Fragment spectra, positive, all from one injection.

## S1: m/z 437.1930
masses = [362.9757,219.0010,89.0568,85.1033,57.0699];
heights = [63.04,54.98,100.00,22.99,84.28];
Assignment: Tentative composition C24H30NaO6+. This scan alone may not settle the call. Retention time: 827 s.

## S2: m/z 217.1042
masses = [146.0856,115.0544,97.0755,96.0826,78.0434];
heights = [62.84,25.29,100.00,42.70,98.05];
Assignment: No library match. No formula scored well. By mass alone: 115.0544 C9H7+, 97.0755 C5H9N2+. Retention time: 828 s.

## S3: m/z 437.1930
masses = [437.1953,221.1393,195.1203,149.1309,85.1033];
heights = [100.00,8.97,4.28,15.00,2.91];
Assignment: Tentative composition C24H30NaO6+. This scan alone may not settle the call. Estimated probability 0.77. Retention time: 828 s.

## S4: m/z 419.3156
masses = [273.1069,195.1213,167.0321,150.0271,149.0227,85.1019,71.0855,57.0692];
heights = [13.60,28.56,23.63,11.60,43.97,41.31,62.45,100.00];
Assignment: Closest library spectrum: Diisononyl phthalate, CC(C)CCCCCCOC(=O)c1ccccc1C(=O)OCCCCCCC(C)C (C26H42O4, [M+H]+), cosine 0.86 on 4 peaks; too weak to name it. Ranked ion formulas (unconfirmed): C26H43O4+, score 0.76. If C26H43O4+: fragment formulas: 149.0227 C8H5O3+, 85.1019 C6H13+, 71.0855 C5H11+, 57.0692 C4H9+. Retention time: 828 s.

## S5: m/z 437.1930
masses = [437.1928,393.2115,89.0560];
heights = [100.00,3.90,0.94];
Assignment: Tentative composition C24H30NaO6+. This scan alone may not settle the call. Retention time: 829 s.

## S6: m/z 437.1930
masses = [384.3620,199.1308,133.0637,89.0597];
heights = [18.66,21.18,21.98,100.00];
annotation = ["","C9H20NaO3+","",""]
Assignment: Tentative composition C24H30NaO6+. Estimated probability 0.64. Retention time: 829 s.

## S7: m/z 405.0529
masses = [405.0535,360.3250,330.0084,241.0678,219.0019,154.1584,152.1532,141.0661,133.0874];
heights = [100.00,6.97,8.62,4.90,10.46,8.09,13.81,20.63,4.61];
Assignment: Tentative composition C24H18ClS2+. This scan alone may not settle the call. Retention time: 829 s.

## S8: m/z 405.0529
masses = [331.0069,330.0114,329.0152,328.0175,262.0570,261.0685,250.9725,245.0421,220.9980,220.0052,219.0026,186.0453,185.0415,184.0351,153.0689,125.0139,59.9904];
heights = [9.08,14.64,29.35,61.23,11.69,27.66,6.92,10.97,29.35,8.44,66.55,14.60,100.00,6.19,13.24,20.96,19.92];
annotation = ["","","","","","","","C17H9S+","","","C12H8ClS+","","C12H9S+","","C12H9+","",""]
Assignment: Likely formula C24H18ClS2 ([M]+, ion C24H18ClS2+). Estimated probability 0.75. Retention time: 829 s.
Candidates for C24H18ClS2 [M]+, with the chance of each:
- (4-chlorophenyl)-phenyl-(4-phenylsulfanylphenyl)sulfanium, Clc1ccc([S+](c2ccccc2)c2ccc(Sc3ccccc3)cc2)cc1: 0.07
- Clc1cc([S+](c2ccccc2)c2ccccc2)ccc1Sc1ccccc1 (in silico): 0.03
- something else: 0.90

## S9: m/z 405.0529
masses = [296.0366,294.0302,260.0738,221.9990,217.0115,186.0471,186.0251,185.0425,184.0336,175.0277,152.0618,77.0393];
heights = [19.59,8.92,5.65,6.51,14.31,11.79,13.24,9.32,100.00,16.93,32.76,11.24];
annotation = ["","","","","","","","C12H9S+","C12H8S+•","","C12H8+•","C6H5+"]
Assignment: Likely formula C24H18ClS2 ([M]+, ion C24H18ClS2+). This scan alone may not settle the call. Estimated probability 0.72. Retention time: 829 s.

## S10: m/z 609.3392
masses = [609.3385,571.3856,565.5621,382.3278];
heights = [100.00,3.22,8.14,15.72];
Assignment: Composition C34H50NaO8+; not identified further. This ion alone may not settle the call. Retention time: 830 s.

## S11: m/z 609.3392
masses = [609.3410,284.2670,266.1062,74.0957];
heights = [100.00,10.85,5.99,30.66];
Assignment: Composition C34H50NaO8+; not identified further. This ion alone may not settle the call. Retention time: 830 s.

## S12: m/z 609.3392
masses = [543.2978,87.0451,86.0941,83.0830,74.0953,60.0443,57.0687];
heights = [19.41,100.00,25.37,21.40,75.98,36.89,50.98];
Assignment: Tentative composition C34H50NaO8+. This ion alone may not settle the call. Retention time: 831 s.

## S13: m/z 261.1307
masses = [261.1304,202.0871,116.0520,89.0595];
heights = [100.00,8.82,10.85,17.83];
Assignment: [M+Na]+ of C10H22O6; best candidate, uncertain: pentaethylene glycol, OCCOCCOCCOCCOCCO. Retention time: 831 s.

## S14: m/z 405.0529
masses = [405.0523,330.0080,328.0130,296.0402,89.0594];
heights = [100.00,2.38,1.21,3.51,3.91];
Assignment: Tentative composition C24H18ClS2+. This scan alone may not settle the call. Retention time: 831 s.

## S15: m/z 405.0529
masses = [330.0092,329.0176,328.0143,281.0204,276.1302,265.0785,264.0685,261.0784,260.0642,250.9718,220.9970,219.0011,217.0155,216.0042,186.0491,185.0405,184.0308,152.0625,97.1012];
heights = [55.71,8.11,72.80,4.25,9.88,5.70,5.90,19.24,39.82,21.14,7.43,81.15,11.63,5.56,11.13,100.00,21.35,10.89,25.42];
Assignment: Likely formula C24H18ClS2 ([M]+, ion C24H18ClS2+). Retention time: 832 s.

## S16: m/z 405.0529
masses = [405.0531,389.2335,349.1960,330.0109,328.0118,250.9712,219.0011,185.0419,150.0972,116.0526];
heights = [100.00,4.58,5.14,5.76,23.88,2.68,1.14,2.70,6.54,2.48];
annotation = ["C24H18ClS2+ precursor","","","","","","","C12H9S+","",""]
Assignment: Tentative composition C24H18ClS2+. Estimated probability 0.65. Retention time: 834 s.
Candidates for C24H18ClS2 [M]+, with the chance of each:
- Clc1ccc(Sc2ccc([S+](c3ccccc3)c3ccccc3)cc2)cc1 (in silico): 0.06
- Clc1cc([S+](c2ccccc2)c2ccccc2)ccc1Sc1ccccc1 (in silico): 0.05
- Clc1cc(Sc2ccccc2)ccc1[S+](c1ccccc1)c1ccccc1 (in silico): 0.03
- (4-chlorophenyl)-phenyl-(4-phenylsulfanylphenyl)sulfanium, Clc1ccc([S+](c2ccccc2)c2ccc(Sc3ccccc3)cc2)cc1: 0.03
- something else: 0.83

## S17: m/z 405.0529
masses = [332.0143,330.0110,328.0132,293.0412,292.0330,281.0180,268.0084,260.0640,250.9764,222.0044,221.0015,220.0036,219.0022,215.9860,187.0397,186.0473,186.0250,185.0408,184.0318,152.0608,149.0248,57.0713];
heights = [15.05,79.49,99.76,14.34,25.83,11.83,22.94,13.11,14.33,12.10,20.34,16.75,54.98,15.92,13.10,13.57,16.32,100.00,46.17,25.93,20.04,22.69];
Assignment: Likely formula C24H18ClS2 ([M]+, ion C24H18ClS2+). Retention time: 834 s.

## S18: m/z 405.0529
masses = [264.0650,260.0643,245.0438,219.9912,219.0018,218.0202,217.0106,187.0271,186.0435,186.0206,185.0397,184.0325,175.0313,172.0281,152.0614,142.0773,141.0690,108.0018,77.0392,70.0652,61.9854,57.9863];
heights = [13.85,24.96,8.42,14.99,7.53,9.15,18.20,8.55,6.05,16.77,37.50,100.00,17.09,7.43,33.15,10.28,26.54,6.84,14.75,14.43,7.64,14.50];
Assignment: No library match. Ranked ion formulas (unconfirmed): C19H12F3N2O3S+, score 0.88. The first would be C19H11F3N2O3S as [M+H]+. If C19H12F3N2O3S+: fragment formulas: 175.0313 C6H5F2N2O2+, 141.0690 C11H9+. Retention time: 834 s.

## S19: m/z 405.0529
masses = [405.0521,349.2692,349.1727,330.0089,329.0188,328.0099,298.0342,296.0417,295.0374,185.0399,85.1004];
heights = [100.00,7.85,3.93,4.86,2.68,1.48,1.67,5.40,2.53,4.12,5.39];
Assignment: Tentative composition C24H18ClS2+. This scan alone may not settle the call. Retention time: 835 s.

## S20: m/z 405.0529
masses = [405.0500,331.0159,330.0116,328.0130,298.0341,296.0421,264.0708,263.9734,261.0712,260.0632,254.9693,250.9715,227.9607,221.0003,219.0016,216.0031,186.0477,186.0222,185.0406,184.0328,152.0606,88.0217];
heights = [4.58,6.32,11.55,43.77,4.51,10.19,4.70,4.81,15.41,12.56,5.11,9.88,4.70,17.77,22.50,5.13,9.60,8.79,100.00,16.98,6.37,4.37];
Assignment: Likely formula C24H18ClS2 ([M]+, ion C24H18ClS2+). Retention time: 835 s.

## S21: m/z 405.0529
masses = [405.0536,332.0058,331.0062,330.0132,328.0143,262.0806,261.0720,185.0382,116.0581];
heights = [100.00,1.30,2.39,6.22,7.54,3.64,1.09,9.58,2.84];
annotation = ["C24H18ClS2+ precursor","","","","C18H13ClS2+•","C18H14S+•","C18H13S+","",""]
Assignment: Tentative composition C24H18ClS2+. Estimated probability 0.65. Retention time: 836 s.
Candidates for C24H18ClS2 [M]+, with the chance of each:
- Clc1ccc(Sc2ccc([S+](c3ccccc3)c3ccccc3)cc2)cc1 (in silico): 0.06
- Clc1cc([S+](c2ccccc2)c2ccccc2)ccc1Sc1ccccc1 (in silico): 0.05
- Clc1cc(Sc2ccccc2)ccc1[S+](c1ccccc1)c1ccccc1 (in silico): 0.03
- (4-chlorophenyl)-phenyl-(4-phenylsulfanylphenyl)sulfanium, Clc1ccc([S+](c2ccccc2)c2ccc(Sc3ccccc3)cc2)cc1: 0.03
- something else: 0.83

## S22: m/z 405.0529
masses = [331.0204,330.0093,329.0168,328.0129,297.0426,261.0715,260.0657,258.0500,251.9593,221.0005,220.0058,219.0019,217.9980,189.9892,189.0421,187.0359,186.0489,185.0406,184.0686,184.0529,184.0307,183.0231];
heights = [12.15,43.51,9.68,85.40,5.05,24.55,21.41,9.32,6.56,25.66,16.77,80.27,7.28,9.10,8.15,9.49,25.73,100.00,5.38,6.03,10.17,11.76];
annotation = ["","","","C18H13ClS2+•","","","C18H12S+•","","","","","C12H8ClS+","","","","","C12H10S+•","","","","",""]
Assignment: Likely formula C24H18ClS2 ([M]+, ion C24H18ClS2+). Estimated probability 0.76. Retention time: 836 s.
Candidates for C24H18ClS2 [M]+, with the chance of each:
- (4-chlorophenyl)-phenyl-(4-phenylsulfanylphenyl)sulfanium, Clc1ccc([S+](c2ccccc2)c2ccc(Sc3ccccc3)cc2)cc1: 0.07
- Clc1cc([S+](c2ccccc2)c2ccccc2)ccc1Sc1ccccc1 (in silico): 0.03
- something else: 0.90

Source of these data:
Organism: Tunicata
MS platform: 6545 Q-TOF LC/MS
Preparation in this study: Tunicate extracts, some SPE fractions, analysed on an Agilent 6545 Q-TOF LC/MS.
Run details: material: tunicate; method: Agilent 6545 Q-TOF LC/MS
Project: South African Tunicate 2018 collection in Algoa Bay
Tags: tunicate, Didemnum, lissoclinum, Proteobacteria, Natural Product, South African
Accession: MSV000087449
